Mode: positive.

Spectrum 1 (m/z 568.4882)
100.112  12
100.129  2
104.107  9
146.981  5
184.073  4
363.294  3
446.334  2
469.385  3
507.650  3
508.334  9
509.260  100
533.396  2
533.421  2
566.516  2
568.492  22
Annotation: Fragments with one fitting formula: 104.107 C5H14NO+, 100.112 C6H14N+. Formula: undetermined. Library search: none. tR 1.6 min.

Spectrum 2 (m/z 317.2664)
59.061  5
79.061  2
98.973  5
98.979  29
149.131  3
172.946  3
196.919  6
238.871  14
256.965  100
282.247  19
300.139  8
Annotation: Tentative composition C18H37O4+. This scan alone may not settle the call. Much of the strong signal is not assigned to this ion. tR 1.9 min.

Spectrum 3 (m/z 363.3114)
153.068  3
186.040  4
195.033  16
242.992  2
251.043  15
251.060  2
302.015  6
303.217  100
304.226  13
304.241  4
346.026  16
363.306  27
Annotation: Tentative composition C20H43O5+. This scan alone may not settle the call. Much of the strong signal is not assigned to this ion. tR 1.9 min.

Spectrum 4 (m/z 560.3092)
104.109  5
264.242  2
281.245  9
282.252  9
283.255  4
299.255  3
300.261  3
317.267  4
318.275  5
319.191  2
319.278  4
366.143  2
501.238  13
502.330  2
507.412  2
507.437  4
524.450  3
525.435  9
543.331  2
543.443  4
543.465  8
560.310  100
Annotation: The ion is C26H52KNO7P+. Another ion of the same compound would help confirm this. tR 2.0 min.

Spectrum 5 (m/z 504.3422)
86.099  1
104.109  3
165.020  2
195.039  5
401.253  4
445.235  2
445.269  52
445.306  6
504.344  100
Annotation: The ion is C28H51KNO4+. Another ion of the same compound would help confirm this. tR 2.0 min.

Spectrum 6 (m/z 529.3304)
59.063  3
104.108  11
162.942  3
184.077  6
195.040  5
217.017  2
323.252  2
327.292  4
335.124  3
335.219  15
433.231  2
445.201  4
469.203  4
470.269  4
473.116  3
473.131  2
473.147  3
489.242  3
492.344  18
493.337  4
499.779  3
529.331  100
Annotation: Fragments with one fitting formula: 104.108 C5H14NO+. Commonly read as 104.108 (choline), though other structures fit. Formula: undetermined. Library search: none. tR 2.1 min.

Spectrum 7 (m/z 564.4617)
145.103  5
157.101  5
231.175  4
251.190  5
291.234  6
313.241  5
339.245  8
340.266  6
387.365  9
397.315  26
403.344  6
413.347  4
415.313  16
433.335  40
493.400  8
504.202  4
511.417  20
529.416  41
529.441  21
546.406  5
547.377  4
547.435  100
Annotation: Tentative formulas, best first: C34H62NO5+ (score 0.85, explains 52%). The first would be C34H58O5 as [M+NH4]+. Assuming C34H62NO5+: fragment formulas: 547.435 C34H59O5+, 511.417 C34H55O3+, 433.335 C27H45O4+, 403.344 C23H47O5+, 387.365 C27H47O+, 291.234 C19H31O2+, 157.101 C12H13+. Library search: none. tR 2.2 min.

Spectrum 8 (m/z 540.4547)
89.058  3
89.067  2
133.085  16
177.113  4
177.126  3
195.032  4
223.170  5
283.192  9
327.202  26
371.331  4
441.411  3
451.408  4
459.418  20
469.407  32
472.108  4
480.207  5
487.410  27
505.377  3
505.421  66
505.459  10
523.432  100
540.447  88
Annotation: Losses from the precursor: NH3 to 523.432, H2O + NH3 to 505.421. Formula: undetermined. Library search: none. tR 2.3 min.

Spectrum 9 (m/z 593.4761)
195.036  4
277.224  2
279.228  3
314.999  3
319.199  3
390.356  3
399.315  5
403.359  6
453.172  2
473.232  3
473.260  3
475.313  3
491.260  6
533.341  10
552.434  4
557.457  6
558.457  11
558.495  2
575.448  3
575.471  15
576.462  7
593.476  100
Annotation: Tentative composition C36H65O6+. tR 2.4 min.

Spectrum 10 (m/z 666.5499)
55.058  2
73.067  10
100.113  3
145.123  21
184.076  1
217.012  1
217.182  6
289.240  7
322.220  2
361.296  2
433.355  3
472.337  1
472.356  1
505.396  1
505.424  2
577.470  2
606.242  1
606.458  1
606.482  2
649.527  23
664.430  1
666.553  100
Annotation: Tentative composition C36H76NO9+. (p = 0.84). tR 2.6 min.
Assigned peaks: 666.553 precursor; 649.527 C36H73O9+; 577.470 C32H65O8+; 433.355 C24H49O6+; 361.296 C20H41O5+; 289.240 C16H33O4+; 217.182 C15H23N+•; 184.076 C12H10NO+; 145.123 C8H17O2+

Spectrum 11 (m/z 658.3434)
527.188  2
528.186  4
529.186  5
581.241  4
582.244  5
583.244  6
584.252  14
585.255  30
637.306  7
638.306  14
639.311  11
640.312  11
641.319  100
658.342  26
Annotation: Losses from the precursor: NH3 to 641.319. Tentative formulas, best first: C36H49N3NaO7+ (score 0.24, explains 62%); C36H47F3N3O5+ (score 0.10, explains 64%); C39H46F2N3O4+ (score 0.09, explains 63%). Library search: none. tR 2.8 min.

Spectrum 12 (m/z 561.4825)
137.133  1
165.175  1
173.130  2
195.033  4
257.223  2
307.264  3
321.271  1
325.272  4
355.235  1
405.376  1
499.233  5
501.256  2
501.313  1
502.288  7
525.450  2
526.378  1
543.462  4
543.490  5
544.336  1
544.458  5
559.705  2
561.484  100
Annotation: Losses from the precursor: NH3 to 544.458. Fragments with one fitting formula: 137.133 C10H17+. Formula: undetermined. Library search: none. tR 3.0 min.

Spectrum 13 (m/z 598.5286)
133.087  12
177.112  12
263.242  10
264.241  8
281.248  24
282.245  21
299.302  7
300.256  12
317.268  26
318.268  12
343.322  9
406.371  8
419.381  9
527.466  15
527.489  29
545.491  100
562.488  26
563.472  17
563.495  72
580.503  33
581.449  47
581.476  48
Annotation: Losses from the precursor: H2O + NH3 to 563.495. Fragments with one fitting formula: 133.087 C6H13O3+. Formula: undetermined. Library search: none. tR 3.0 min.

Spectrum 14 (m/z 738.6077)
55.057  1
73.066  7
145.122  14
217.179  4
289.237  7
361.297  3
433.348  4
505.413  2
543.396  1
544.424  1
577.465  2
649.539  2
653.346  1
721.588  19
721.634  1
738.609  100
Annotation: Tentative composition C40H84NO10+. (p = 0.64). tR 3.0 min.
Structure candidates for C40H80O10 [M+NH4]+, most likely first: 46% 1,6,11,16,21,26,31,36,41,46-decaoxacyclopentacontane, C1CCOCCCCOCCCCOCCCCOCCCCOCCCCOCCCCOCCCCOCCCCOCCCCOC1; 54% not listed
Assigned peaks: 738.609 precursor; 721.588 C40H81O10+; 649.539 C40H73O6+; 577.465 C32H65O8+; 505.413 C28H57O7+; 361.297 C20H41O5+; 289.237 C16H33O4+; 145.122 C8H17O2+

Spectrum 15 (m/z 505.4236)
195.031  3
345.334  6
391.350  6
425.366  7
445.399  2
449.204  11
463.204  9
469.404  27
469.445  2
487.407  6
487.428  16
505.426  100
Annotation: Tentative composition C32H57O4+. tR 3.1 min.

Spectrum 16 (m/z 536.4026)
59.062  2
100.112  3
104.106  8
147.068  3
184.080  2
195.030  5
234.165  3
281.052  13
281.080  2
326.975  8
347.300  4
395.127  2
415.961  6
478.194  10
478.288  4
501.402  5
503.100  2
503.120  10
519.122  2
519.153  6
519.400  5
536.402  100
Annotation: Fragments with one fitting formula: 104.106 C5H14NO+, 100.112 C6H14N+. Commonly read as 104.106 (choline), though other structures fit. Formula: undetermined. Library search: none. tR 3.1 min.

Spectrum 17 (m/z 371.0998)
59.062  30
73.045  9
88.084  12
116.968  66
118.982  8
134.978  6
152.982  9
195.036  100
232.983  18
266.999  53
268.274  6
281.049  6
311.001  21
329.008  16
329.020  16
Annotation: Reads as siloxane background ion. This scan alone may not settle the call. (p = 0.93). tR 3.1 min.

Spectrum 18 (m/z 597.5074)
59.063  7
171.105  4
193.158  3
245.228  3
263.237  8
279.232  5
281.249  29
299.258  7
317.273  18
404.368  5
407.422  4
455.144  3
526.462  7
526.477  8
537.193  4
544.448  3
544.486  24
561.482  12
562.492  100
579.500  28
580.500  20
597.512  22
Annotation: Tentative composition C36H69O6+. tR 3.1 min.

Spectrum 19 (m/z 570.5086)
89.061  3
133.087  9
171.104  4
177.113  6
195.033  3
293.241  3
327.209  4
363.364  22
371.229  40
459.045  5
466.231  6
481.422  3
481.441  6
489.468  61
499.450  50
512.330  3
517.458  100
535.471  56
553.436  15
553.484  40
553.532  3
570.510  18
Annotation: Losses from the precursor: NH3 to 553.484. Fragments with one fitting formula: 133.087 C6H13O3+. Formula: undetermined. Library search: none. tR 3.5 min.

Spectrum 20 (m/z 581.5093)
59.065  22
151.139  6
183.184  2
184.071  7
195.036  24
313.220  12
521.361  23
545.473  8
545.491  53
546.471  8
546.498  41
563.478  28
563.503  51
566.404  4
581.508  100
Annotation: Losses from the precursor: H2O to 563.503, 2 H2O to 545.491. Formula: undetermined. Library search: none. tR 3.7 min.

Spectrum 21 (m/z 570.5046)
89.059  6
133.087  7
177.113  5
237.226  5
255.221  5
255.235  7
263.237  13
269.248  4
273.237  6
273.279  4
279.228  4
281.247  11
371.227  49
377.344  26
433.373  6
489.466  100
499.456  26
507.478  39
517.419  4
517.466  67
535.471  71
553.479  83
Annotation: Losses from the precursor: H2O + NH3 to 535.471. Fragments with one fitting formula: 133.087 C6H13O3+. Formula: undetermined. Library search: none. tR 4.0 min.

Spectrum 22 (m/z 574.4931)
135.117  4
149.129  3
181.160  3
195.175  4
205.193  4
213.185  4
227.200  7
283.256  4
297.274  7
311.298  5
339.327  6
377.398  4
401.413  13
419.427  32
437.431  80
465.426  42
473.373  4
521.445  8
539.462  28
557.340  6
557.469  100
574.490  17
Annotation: Losses from the precursor: NH3 to 557.469, H2O + NH3 to 539.462. Formula: undetermined. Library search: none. tR 4.2 min.

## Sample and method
Source: Homo sapiens
Study design: Plasma from patients with treatment-resistant depression undergoing electroconvulsive therapy was profiled by untargeted LC-MS. Samples were taken before the first ECT treatment and about 3 weeks later, before the tenth treatment, to look for biomarkers of treatment response.
Time: about 3 weeks, before tenth ECT
Material: blood plasma
Clinical group: treatment-resistant depression
Method: QTOF positive mode
Treatment: electroconvulsive therapy
Dataset: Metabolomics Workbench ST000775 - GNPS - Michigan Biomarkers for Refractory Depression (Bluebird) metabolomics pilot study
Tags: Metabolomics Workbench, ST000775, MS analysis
